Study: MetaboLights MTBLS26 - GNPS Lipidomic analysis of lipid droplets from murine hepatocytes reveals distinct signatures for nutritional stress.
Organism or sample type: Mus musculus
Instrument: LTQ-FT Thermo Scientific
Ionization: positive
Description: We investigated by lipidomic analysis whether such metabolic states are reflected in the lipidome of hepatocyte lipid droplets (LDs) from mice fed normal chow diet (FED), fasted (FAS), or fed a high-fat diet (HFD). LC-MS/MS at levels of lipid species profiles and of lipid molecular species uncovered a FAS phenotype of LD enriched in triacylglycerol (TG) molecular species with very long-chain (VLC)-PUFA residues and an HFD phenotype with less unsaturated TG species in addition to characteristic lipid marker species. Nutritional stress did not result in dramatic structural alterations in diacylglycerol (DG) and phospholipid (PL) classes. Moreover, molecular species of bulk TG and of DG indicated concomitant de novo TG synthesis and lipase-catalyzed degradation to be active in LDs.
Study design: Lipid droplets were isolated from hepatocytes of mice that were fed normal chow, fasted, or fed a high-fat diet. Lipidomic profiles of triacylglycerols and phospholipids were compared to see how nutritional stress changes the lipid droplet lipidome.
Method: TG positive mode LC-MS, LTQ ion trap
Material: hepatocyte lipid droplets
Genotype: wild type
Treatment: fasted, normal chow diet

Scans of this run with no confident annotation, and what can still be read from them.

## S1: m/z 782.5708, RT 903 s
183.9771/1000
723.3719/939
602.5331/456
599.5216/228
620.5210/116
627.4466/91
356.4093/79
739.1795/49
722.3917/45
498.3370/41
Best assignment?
Best ion formula, uncertain: C44H81NO8P+. This scan alone may not settle the call.

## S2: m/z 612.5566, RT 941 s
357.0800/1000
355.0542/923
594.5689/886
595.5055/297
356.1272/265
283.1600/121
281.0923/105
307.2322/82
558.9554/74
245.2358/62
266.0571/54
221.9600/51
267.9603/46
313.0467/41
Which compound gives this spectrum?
Best ion formula, uncertain: C37H74NO5+. This scan alone may not settle the call. Much of the strong signal is not assigned to this ion.

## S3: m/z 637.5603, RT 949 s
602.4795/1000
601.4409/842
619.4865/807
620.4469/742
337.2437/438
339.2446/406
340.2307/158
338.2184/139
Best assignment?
Best ion formula, uncertain: C39H74NO5+. The selected precursor is its M+1 isotope peak.

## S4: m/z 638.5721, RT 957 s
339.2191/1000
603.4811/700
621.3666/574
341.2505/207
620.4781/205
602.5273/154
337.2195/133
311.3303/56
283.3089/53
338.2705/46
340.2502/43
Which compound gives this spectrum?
Best ion formula, uncertain: C39H76NO5+. This scan alone may not settle the call.

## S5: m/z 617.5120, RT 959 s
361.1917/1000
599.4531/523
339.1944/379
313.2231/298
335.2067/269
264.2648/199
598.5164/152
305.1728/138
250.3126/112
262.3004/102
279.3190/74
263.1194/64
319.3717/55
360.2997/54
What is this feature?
Best ion formula, uncertain: C37H70NaO5+. Another ion of the same compound would help confirm this. Much of the strong signal is not assigned to this ion.

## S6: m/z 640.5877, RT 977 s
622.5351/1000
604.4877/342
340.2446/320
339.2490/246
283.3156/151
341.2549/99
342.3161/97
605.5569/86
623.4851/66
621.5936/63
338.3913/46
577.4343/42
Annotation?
Best ion formula, uncertain: C39H78NO5+. Much of the strong signal is not assigned to this ion.

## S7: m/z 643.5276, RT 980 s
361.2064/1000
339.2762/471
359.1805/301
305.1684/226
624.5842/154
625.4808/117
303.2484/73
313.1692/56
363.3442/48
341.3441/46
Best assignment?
Best ion formula, uncertain: C39H72NaO5+. Another ion of the same compound would help confirm this. Much of the strong signal is not assigned to this ion.

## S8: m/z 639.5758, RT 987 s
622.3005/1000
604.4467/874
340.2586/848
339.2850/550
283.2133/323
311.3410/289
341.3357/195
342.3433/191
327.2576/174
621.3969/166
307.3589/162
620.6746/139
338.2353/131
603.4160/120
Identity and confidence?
Best ion formula, uncertain: C39H76NO5+. The selected precursor is its M+1 isotope peak.

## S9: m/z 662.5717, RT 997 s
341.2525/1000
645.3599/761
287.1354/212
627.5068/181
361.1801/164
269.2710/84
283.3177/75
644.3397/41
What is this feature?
Best ion formula, uncertain: C41H76NO5+. This scan alone may not settle the call. Much of the strong signal is not assigned to this ion.

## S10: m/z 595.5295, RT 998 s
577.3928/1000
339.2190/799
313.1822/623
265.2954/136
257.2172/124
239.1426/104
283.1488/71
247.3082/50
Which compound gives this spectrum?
Best ion formula, uncertain: C37H71O5+. Much of the strong signal is not assigned to this ion.

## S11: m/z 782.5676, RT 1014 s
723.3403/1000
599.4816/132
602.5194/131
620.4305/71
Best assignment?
Best ion formula, uncertain: C44H81NO8P+. This scan alone may not settle the call. Much of the strong signal is not assigned to this ion.

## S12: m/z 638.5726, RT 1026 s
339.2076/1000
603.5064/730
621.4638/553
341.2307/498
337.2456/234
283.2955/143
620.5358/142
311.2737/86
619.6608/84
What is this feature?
Best ion formula, uncertain: C39H76NO5+. This scan alone may not settle the call. Much of the strong signal is not assigned to this ion.

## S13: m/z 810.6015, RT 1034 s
183.9658/1000 [C2H3NO7P+]
751.3671/509
750.3454/348
630.6188/229 [C42H80NO2+ loss of C4H5O6P]
626.5989/75
648.8375/74
627.5146/42
506.2753/40
What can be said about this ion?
A weak lead: PC 38:4, C46H84NO8P, [M+H]+. This scan alone may not settle the call.

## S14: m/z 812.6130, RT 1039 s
183.9626/1000 [C2H3NO7P+]
632.4717/183
650.6011/155
631.7808/134
207.9361/132
725.4301/126
185.0270/119
649.3167/112
631.2648/89
714.3999/76
529.5311/57 [C37H69O+]
556.4985/56
627.6346/52 [C40H83O4+ loss of C6H4NO4P]
528.3832/50 [C29H55NO5P+]
What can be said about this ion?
A weak lead: PC 38:3, C46H86NO8P, [M+H]+. This scan alone may not settle the call.

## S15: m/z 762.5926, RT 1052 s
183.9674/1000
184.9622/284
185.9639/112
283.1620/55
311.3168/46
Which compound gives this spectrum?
Best ion formula, uncertain: C42H83NO8P+. The selected precursor is its M+2 isotope peak.

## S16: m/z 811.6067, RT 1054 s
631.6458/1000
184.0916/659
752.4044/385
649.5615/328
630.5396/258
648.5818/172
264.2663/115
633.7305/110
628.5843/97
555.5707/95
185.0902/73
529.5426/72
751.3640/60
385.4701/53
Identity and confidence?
Best ion formula, uncertain: C46H85NO8P+. The selected precursor is its M+1 isotope peak.

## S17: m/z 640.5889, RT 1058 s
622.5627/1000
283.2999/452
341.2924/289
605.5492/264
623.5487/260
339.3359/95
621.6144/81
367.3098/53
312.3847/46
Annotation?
Best ion formula, uncertain: C39H78NO5+.

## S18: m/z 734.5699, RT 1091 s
184.0960/1000 [C9H14NO3+]
463.3241/142
573.3661/102
Which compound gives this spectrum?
Best ion formula, uncertain: C40H81NO8P+.

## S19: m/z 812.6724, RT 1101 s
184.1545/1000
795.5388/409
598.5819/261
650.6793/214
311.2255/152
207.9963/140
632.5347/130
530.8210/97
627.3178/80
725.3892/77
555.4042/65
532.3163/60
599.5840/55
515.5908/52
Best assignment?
Best ion formula, uncertain: C51H90NO6+. This scan alone may not settle the call. Much of the strong signal is not assigned to this ion.

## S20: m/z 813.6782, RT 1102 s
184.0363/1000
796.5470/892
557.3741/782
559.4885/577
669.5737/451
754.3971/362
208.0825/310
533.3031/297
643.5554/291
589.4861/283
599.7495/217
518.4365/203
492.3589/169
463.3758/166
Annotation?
Best ion formula, uncertain: C51H90NO6+. The selected precursor is its M+1 isotope peak.

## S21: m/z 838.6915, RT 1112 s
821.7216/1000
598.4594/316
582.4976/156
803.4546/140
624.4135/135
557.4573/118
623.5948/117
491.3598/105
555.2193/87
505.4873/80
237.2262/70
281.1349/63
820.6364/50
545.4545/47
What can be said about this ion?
Best ion formula, uncertain: C53H92NO6+.

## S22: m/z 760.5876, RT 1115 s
183.9788/1000
743.5347/999
599.4412/318 [C34H64O6P+ loss of C8H19NO2]
463.3230/297
573.5168/87
725.4568/80
491.4493/60 [C32H59O3+]
439.2002/41
What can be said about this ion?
Best ion formula, uncertain: C42H83NO8P+.

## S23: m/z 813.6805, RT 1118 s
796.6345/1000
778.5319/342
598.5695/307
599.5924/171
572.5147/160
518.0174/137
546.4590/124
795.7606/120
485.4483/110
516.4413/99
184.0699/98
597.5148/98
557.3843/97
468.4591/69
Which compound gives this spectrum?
Best ion formula, uncertain: C51H90NO6+. The selected precursor is its M+1 isotope peak.

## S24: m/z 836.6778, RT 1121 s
819.6451/1000 [C51H88NaO6+ loss of NH3]
491.4008/262
595.4422/255
311.2955/246 [C20H39O2+]
651.3958/216
597.5873/215 [C38H77O4+]
569.3604/188
801.7867/167
581.5455/128 [C37H73O4+]
599.5521/114
337.3752/108
381.3636/85
749.5008/84
539.4571/84
Which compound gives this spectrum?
Best ion formula, uncertain: C51H91NNaO6+. Another ion of the same compound would help confirm this.

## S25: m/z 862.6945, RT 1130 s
845.5296/1000
517.4172/333
597.4036/247
595.4782/187
567.4603/175 [C34H63O6+]
337.2918/167 [C25H37+]
569.4041/159
565.5335/150 [C40H69O+]
621.5751/123
543.3550/99
827.7667/98
647.4345/97
622.5630/95
311.2620/90
Best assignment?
Best ion formula, uncertain: C55H92NO6+.

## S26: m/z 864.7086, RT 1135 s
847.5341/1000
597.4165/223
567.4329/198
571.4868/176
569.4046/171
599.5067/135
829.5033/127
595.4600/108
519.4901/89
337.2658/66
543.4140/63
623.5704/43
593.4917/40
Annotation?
Best ion formula, uncertain: C55H94NO6+. Much of the strong signal is not assigned to this ion.

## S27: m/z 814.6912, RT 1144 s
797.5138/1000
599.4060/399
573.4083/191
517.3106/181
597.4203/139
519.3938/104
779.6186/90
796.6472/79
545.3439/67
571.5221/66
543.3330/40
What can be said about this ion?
Best ion formula, uncertain: C51H92NO6+. Much of the strong signal is not assigned to this ion.

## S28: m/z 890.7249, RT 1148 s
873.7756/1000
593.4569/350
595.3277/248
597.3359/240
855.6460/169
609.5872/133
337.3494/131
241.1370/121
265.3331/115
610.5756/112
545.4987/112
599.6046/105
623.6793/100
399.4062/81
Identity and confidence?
Best ion formula, uncertain: C57H96NO6+. Much of the strong signal is not assigned to this ion.

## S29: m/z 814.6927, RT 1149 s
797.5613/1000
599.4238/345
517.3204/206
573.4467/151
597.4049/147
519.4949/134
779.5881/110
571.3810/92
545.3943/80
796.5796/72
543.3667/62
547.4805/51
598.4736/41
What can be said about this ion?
Best ion formula, uncertain: C51H92NO6+. Much of the strong signal is not assigned to this ion.
